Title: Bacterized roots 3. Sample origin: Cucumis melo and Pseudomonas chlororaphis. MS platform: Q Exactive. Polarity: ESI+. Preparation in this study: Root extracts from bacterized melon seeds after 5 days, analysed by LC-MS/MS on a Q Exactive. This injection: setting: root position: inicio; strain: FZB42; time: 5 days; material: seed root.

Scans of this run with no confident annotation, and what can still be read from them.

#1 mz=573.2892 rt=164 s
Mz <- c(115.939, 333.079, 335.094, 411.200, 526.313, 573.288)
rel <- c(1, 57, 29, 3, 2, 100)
label <- c(NA, "C11H18NaO10+", "C11H20NaO10+", "C19H32NaO8+", NA, "precursor")
Result: Ion formula probably C26H46NaO12+. (p = 0.90)

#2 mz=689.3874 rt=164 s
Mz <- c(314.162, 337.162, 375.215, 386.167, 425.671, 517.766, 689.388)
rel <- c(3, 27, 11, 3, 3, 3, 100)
label <- c(NA, "C16H26NaO6+", "C20H32NaO5+", NA, NA, NA, "precursor")
Result: Ion formula probably C36H58NaO11+. (p = 0.84)

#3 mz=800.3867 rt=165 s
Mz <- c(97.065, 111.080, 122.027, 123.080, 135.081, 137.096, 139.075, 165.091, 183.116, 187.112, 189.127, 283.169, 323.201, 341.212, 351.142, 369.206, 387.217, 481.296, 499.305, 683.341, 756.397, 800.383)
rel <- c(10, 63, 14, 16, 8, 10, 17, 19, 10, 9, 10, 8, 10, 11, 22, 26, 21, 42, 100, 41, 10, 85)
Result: Small ions: 137.096 C9H13O+, 135.081 C9H11O+, 123.080 C8H11O+, 111.080 C7H11O+, 97.065 C6H9O+.

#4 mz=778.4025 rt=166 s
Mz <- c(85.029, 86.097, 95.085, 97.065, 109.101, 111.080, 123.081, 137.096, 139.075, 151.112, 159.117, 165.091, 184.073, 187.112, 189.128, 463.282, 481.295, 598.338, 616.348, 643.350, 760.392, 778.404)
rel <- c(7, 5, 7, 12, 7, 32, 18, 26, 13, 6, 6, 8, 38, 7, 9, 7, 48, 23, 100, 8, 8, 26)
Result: Neutral losses: C6H10O5 to 616.348, C6H12O6 to 598.338. Small ions: 159.117 C12H15+, 151.112 C10H15O+, 137.096 C9H13O+, 123.081 C8H11O+, 111.080 C7H11O+, 109.101 C8H13+, 97.065 C6H9O+, 95.085 C7H11+, 86.097 C5H12N+, 85.029 C4H5O2+.

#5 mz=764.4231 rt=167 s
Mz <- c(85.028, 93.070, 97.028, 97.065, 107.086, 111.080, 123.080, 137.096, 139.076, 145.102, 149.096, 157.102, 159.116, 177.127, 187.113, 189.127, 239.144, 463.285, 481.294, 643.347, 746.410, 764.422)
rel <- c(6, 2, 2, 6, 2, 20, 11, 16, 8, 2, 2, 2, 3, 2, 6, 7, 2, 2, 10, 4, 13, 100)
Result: Neutral losses: H2O to 746.410. Small ions: 159.116 C12H15+, 149.096 C10H13O+, 145.102 C11H13+, 137.096 C9H13O+, 111.080 C7H11O+, 107.086 C8H11+, 97.065 C6H9O+, 97.028 C5H5O2+, 93.070 C7H9+, 85.028 C4H5O2+.

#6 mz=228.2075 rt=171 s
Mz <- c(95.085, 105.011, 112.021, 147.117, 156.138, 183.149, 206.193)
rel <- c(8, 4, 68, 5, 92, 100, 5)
label <- c("C7H11+", NA, NA, NA, "C9H18NO+ (loss of C3H8N2)", "C10H19N2O+ (loss of C2H7N)", NA)
Result: Ion formula probably C12H26N3O+. A better scan would help confirm this. (p = 0.84)

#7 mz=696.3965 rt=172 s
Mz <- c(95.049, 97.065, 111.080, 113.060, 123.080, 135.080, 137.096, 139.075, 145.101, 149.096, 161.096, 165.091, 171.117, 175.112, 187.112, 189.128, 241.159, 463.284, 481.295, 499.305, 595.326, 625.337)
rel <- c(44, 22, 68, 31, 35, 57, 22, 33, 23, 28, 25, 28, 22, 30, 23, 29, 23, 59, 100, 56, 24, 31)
label <- c("C6H7O+", "C6H9O+", "C7H11O+", "C6H9O2+", "C8H11O+", "C9H11O+", "C9H13O+", "C8H11O2+", "C11H13+", "C10H13O+", "C11H13O+", "C10H13O2+", "C13H15+", "C12H15O+", "C13H15O+", "C13H17O+", "C17H21O+", NA, NA, "C30H43O6+", "C35H47O8+", "C36H49O9+ (loss of H9NO3)")
Result: Likely formula C36H54O12 ([M+NH4]+, ion C36H58NO12+). Likely class: Steroids and steroid derivatives. (p = 0.99).
Possible structures for C36H54O12 [M+NH4]+ (probability): arvenin III, CC(C)(O)C=CC(=O)C(C)(O)C1C(O)CC2(C)C3CC=C4C(CC(OC5OC(CO)C(O)C(O)C5O)C(=O)C4(C)C)C3(C)C(=O)CC12C (0.12); not listed (0.88)

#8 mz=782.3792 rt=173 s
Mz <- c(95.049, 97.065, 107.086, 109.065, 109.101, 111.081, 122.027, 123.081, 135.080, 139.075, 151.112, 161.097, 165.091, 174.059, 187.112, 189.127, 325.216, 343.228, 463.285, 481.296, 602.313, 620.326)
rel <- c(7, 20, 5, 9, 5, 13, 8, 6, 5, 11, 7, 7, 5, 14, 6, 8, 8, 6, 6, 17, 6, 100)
label <- c("C6H7O+", "C6H9O+", "C8H11+", "C7H9O+", "C8H13+", "C7H11O+", "C3H8NO2S+", "C8H11O+", "C9H11O+", "C8H11O2+", "C10H15O+", "C11H13O+", "C10H13O2+", "C7H12NO2S+", "C13H15O+", "C13H17O+", "C22H29O2+", "C22H31O3+", "C30H39O4+", "C30H41O5+", NA, "C33H50NO8S+")
Result: Likely formula C39H59NO13S ([M+H]+, ion C39H60NO13S+). Likely class: Steroids and steroid derivatives. (p = 0.81)

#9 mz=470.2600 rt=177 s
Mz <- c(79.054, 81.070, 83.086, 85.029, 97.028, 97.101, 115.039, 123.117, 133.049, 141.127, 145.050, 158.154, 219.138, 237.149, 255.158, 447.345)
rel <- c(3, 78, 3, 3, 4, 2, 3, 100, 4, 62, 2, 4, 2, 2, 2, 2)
label <- c(NA, "C6H9+", NA, NA, "C5H5O2+", NA, NA, "C9H15+", NA, "C9H17O+", NA, NA, NA, NA, NA, NA)
Result: Ion formula probably C20H40NO11+. (p = 0.73)

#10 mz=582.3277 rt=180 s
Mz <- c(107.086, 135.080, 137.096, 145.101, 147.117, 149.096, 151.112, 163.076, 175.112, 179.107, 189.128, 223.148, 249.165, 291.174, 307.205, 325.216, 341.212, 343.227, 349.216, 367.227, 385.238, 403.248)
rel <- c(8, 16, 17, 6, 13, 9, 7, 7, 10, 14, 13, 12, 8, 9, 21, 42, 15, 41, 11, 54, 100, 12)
label <- c("C8H11+", "C9H11O+", "C9H13O+", "C11H13+", "C11H15+", "C10H13O+", "C10H15O+", "C10H11O2+", "C12H15O+", "C11H15O2+", "C13H17O+", "C17H19+", "C19H21+", "C21H23O+", "C22H27O+", "C22H29O2+", "C22H29O3+", "C22H31O3+", NA, NA, "C24H33O4+", "C24H35O5+")
Result: Tentatively CC(=O)C1C(O)CC2(C)C3CC=C4C(CC(OC5OC(CO)C(O)C(O)C5O)C(=O)C4(C)C)C3(C)C(=O)CC12C or a related isomer (C30H44O10, [M+NH4]+). Likely class: Steroids and steroid derivatives. (p = 0.51).
Possible structures for C30H44O10 [M+NH4]+ (probability): CC(=O)C1C(O)CC2(C)C3CC=C4C(CC(OC5OC(CO)C(O)C(O)C5O)C(=O)C4(C)C)C3(C)C(=O)CC12C (0.39); not listed (0.61)

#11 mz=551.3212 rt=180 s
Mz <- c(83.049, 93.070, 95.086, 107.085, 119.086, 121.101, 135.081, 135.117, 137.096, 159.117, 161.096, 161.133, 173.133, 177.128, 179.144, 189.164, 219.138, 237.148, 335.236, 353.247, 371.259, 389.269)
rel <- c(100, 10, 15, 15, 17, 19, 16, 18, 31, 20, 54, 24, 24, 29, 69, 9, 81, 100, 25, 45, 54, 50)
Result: Neutral losses: C6H10O5 to 389.269. Ranked ion formulas (unconfirmed): C30H47O9+, score 0.50. If C30H47O9+: fragments: 389.269 C24H37O4+, 371.259 C24H35O3+, 353.247 C24H33O2+, 237.148 C14H21O3+, 219.138 C14H19O2+, 189.164 C14H21+, 179.144 C12H19O+, 177.128 C12H17O+, 173.133 C13H17+, 161.133 C12H17+, 161.096 C11H13O+, 159.117 C12H15+, 137.096 C9H13O+, 135.117 C10H15+, 135.081 C9H11O+, 121.101 C9H13+, 119.086 C9H11+, 107.085 C8H11+, 95.086 C7H11+, 93.070 C7H9+, 83.049 C5H7O+.

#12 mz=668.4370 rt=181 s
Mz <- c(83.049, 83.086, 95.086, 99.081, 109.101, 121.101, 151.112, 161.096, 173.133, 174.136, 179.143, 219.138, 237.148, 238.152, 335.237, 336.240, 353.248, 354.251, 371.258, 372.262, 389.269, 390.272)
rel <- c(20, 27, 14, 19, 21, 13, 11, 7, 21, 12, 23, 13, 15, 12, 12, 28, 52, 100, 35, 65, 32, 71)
label <- c("C5H7O+", "C6H11+", "C7H11+", "C6H11O+", "C8H13+", "C9H13+", "C10H15O+", "C11H13O+", "C13H17+", NA, "C12H19O+", "C14H19O2+", "C14H21O3+", NA, "C24H31O+", NA, "C24H33O2+", NA, "C24H35O3+", NA, "C24H37O4+", NA)
Result: Likely formula C36H58O10 ([M+NH4]+, ion C36H62NO10+). A better scan would help confirm this. (p = 0.84)

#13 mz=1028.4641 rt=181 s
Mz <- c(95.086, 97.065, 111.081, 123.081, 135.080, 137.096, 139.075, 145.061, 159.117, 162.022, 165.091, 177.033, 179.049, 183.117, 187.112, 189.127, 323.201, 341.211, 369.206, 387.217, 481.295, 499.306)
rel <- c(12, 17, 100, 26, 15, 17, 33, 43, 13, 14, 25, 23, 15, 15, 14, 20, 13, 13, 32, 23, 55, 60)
label <- c("C7H11+", "C6H9O+", "C7H11O+", "C8H11O+", "C9H11O+", "C9H13O+", "C8H11O2+", "C5H9N2O3+", "C12H15+", "C5H8NO3S+", "C10H13O2+", NA, NA, "C14H15+", "C13H15O+", "C13H17O+", NA, NA, NA, NA, NA, NA)
Result: Likely formula C48H73N3O19S ([M+H]+, ion C48H74N3O19S+). Likely class: Steroids and steroid derivatives. (p = 0.73)

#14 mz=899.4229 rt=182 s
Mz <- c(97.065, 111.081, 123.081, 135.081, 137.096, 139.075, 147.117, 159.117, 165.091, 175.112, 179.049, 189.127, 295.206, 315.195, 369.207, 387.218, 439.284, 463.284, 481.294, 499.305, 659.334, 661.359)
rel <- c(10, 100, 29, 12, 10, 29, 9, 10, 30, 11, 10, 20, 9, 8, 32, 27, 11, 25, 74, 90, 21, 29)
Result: Small ions: 159.117 C12H15+, 147.117 C11H15+, 137.096 C9H13O+, 135.081 C9H11O+, 123.081 C8H11O+, 111.081 C7H11O+, 97.065 C6H9O+.

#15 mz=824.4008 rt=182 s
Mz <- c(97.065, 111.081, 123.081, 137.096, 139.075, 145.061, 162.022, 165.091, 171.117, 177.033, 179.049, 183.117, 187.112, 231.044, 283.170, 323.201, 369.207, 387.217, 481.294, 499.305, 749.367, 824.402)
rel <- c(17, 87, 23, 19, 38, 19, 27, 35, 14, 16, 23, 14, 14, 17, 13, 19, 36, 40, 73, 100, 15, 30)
label <- c("C6H9O+", "C7H11O+", "C8H11O+", "C9H13O+", "C8H11O2+", "C5H9N2O3+", "C5H8NO3S+", "C10H13O2+", "C13H15+", NA, NA, "C14H15+", "C13H15O+", NA, "C19H23O2+", NA, "C23H29O4+", NA, NA, NA, "C38H57N2O11S+ (loss of C2H5NO2)", "precursor")
Result: Ion formula probably C40H62N3O13S+. (p = 0.52)
